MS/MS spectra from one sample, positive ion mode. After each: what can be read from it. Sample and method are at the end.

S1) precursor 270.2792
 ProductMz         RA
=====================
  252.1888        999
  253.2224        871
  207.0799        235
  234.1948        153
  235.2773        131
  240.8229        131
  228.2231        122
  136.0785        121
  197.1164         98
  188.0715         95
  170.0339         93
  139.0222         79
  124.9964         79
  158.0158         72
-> Ion formula probably C17H36NO+. This scan alone may not settle the call. Much of the strong signal is not assigned to this ion. Retention 41.1 min.

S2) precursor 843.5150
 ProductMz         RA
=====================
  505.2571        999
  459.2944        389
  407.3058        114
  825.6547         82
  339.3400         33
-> Ion formula probably C46H77NaO10P+. Retention 41.2 min.

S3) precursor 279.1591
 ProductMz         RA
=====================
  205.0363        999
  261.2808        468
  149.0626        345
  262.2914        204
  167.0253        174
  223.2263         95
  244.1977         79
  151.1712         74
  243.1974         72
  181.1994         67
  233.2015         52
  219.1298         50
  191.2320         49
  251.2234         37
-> Ion formula C16H23O4+; adduct and structure open. This scan alone may not settle the call. Much of the strong signal is not assigned to this ion. Retention 41.7 min.

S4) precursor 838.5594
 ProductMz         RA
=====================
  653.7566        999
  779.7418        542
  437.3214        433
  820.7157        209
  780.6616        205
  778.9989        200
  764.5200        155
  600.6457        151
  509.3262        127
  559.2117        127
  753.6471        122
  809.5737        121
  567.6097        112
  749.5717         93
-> Ion formula probably C46H81NO10P+. This scan alone may not settle the call. Much of the strong signal is not assigned to this ion. Retention 42.0 min.

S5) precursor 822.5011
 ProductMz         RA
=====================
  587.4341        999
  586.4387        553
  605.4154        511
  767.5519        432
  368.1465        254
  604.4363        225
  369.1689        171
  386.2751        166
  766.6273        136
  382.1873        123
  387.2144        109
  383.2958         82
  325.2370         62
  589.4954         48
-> C48H69N3NaO7+; most likely C48H69N3O7 as [M+Na]+. No structure assigned. This scan alone may not settle the call. Retention 42.4 min.
Annotated peaks: 383.2958 C26H39O2+; 382.1873 C19H28NO7+; 325.2370 C19H33O4+
Possible structures for C48H69N3O7 [M+Na]+ (probability): CC(C)(C)c1cc(Cn2c(=O)n(Cc3cc(C(C)(C)C)c(O)c(C(C)(C)C)c3)c(=O)n(Cc3cc(C(C)(C)C)c(O)c(C(C)(C)CO)c3)c2=O)cc(C(C)(C)C)c1O (in silico), p=0.05; CC(C)(C)c1cc(Cn2c(=O)n(Cc3cc(C(C)(C)C)c(O)c(C(C)(C)C)c3)c(=O)n(C(O)c3cc(C(C)(C)C)c(O)c(C(C)(C)C)c3)c2=O)cc(C(C)(C)C)c1O (in silico), p=0.03; CC(C)(C)c1cc(Cn2c(=O)n(Cc3cc(C(C)(C)C)c(O)c(C(C)(C)C)c3)c(=O)n(Cc3cc(C(C)(C)C)c(O)c(C(C)(C)C)c3O)c2=O)cc(C(C)(C)C)c1O (in silico), p=0.03; none of these, p=0.89

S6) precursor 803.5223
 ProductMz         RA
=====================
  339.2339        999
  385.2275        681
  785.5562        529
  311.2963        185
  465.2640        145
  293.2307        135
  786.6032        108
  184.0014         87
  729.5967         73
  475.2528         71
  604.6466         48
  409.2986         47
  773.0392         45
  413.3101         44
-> Ion formula probably C46H76O9P+. This scan alone may not settle the call. Retention 42.1 min.

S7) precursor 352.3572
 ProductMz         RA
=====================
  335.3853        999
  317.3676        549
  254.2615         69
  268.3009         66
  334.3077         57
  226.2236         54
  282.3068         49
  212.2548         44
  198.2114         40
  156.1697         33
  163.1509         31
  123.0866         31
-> Ion formula C23H46NO+; adduct and structure open. This scan alone may not settle the call. Much of the strong signal is not assigned to this ion. Retention 41.9 min.

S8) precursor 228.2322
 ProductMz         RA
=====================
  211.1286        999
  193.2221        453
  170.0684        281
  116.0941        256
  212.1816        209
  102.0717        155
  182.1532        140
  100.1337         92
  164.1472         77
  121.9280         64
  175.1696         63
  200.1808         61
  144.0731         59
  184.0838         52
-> Ion formula probably C14H30NO+. This scan alone may not settle the call. Much of the strong signal is not assigned to this ion. Retention 41.8 min.

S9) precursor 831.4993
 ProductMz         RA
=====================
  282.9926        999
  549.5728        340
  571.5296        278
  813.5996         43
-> Ion formula probably C48H72NaO10+. This scan alone may not settle the call. Much of the strong signal is not assigned to this ion. Retention 42.3 min.

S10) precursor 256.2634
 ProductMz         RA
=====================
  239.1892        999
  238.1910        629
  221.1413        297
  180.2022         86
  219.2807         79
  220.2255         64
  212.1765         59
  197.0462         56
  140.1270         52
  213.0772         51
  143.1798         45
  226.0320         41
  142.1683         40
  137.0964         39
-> Ion formula probably C16H34NO+. This scan alone may not settle the call. Retention 41.3 min.

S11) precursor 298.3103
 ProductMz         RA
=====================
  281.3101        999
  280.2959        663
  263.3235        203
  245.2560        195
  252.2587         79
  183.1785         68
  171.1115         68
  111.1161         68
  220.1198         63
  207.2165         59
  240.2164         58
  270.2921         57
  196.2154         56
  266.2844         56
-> Ion formula C19H40NO+; adduct and structure open. Retention 42.1 min.

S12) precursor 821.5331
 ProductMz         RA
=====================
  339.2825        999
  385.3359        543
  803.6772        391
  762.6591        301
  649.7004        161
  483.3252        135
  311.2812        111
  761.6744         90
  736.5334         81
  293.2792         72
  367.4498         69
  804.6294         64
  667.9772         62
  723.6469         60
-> C46H78O10P+; most likely C46H77O10P as [M+H]+. No structure assigned. Much of the strong signal is not assigned to this ion. Retention 41.5 min.

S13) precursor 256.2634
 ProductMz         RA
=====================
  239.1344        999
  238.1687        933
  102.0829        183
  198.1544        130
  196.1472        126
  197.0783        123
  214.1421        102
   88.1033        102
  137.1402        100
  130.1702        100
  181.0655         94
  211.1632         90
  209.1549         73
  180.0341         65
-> Ion formula probably C16H34NO+. This scan alone may not settle the call. Retention 42.3 min.

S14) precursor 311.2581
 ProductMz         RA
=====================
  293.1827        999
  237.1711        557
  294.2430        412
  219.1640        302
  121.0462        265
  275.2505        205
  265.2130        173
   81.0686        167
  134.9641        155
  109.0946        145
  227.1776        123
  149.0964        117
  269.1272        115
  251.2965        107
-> Ion formula probably C19H35O3+. Much of the strong signal is not assigned to this ion. Retention 41.3 min.

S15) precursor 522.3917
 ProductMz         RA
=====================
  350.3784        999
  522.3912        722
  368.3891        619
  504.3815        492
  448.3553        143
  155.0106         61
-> A weak lead: LPE O-22:1, C27H56NO6P, [M+H]+. Retention 41.2 min.
Annotated peaks: 522.3912 precursor; 504.3815 C27H55NO5P+; 448.3553 C24H51NO4P+; 368.3891 C24H50NO+; 350.3784 C24H48N+; 155.0106 C3H8O5P+

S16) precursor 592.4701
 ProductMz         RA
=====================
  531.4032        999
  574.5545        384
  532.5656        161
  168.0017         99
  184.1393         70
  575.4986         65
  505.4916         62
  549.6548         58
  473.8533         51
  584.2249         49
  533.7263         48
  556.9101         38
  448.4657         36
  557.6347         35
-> C32H67NO6P+; most likely C32H66NO6P as [M+H]+. No structure assigned. Likely class: Glycerophospholipids. This scan alone may not settle the call. Retention 41.8 min.

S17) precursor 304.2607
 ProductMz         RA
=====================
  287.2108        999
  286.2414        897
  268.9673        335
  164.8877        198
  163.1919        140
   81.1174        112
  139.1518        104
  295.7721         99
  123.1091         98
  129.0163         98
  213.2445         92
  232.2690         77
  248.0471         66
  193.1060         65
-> Ion formula probably C18H35NNaO+. This ion alone may not settle the call. Much of the strong signal is not assigned to this ion. Retention 41.5 min.

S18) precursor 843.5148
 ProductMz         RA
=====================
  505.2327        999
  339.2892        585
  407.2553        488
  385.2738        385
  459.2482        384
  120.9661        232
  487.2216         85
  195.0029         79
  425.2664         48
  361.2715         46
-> Ion formula probably C46H77NaO10P+. Retention 42.2 min.
Annotated peaks: 505.2327 C25H39NaO7P+; 487.2216 C25H37NaO6P+; 459.2482 C21H41NaO7P+; 385.2738 C25H37O3+; 361.2715 C21H38NaO3+; 339.2892 C21H39O3+; 195.0029 C3H9NaO6P+

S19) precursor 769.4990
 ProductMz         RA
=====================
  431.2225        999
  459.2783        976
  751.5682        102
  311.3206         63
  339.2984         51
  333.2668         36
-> Ion formula probably C40H75NaO10P+. This ion alone may not settle the call. Much of the strong signal is not assigned to this ion. Retention 41.1 min.

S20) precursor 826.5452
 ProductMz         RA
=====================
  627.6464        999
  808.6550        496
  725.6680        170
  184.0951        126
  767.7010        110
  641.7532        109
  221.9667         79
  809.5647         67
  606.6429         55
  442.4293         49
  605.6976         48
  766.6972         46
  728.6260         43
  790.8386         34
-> Ion formula probably C48H76NO10+. This ion alone may not settle the call. Much of the strong signal is not assigned to this ion. Retention 42.3 min.

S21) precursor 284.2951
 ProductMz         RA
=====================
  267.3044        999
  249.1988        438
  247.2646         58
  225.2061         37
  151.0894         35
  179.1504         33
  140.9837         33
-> Ion formula probably C18H38NO+. Much of the strong signal is not assigned to this ion. Retention 41.5 min.

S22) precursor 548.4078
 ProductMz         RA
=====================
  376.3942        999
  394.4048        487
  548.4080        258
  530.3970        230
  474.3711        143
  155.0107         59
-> Probably LPE O-24:2, C29H58NO6P, as [M+H]+. This scan alone may not settle the call. Retention 41.1 min.
Annotated peaks: 548.4080 precursor; 530.3970 C29H57NO5P+; 474.3711 C26H53NO4P+; 394.4048 C26H52NO+; 376.3942 C26H50N+; 155.0107 C3H8O5P+

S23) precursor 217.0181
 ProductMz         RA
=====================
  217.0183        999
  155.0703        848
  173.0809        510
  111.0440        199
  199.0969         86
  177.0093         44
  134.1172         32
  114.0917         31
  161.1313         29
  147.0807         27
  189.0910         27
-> Small ions: 111.0440 C6H7O2+. Retention 41.0 min.

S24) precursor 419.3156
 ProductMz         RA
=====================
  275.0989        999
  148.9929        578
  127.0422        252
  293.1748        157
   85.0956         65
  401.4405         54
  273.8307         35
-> Ion formula C26H43O4+; adduct and structure open. This scan alone may not settle the call. Much of the strong signal is not assigned to this ion. Retention 41.8 min.

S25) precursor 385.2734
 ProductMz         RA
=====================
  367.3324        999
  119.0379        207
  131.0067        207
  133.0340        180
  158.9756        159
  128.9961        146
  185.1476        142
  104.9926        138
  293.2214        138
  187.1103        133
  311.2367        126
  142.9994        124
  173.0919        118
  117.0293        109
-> Ion formula C25H37O3+; adduct and structure open. This scan alone may not settle the call. Much of the strong signal is not assigned to this ion. Retention 41.4 min.

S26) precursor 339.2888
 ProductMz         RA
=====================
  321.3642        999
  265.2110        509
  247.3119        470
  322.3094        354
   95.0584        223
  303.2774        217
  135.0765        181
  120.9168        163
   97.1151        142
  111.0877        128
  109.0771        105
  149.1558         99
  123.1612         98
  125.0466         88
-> Ion formula probably C21H39O3+. This scan alone may not settle the call. Much of the strong signal is not assigned to this ion. Retention 42.4 min.

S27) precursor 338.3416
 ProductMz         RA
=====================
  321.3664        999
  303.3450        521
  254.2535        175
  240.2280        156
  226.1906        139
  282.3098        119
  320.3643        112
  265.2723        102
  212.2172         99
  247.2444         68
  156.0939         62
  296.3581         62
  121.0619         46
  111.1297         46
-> Ion formula probably C22H44NO+. This scan alone may not settle the call. Much of the strong signal is not assigned to this ion. Retention 41.4 min.

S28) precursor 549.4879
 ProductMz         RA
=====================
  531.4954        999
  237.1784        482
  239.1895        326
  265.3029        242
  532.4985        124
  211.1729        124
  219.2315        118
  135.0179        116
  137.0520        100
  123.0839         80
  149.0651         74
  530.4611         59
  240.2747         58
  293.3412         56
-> Ion formula C35H65O4+; adduct and structure open. This scan alone may not settle the call. Much of the strong signal is not assigned to this ion. Retention 42.0 min.

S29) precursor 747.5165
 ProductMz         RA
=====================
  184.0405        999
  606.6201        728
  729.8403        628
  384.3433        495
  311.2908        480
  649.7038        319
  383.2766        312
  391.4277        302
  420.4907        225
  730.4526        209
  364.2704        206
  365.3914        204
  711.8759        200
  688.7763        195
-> Ion formula probably C40H76O10P+. This ion alone may not settle the call. Much of the strong signal is not assigned to this ion. Retention 41.7 min.

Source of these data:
Source: Homo sapiens
Mass spectrometer: LTQ Orbitrap Velos
This injection: treatment: MERS-CoV delta4b mutant infection; method: lipidomics, positive mode; time: 7 hours; material: Calu-3 2B4 cells
Data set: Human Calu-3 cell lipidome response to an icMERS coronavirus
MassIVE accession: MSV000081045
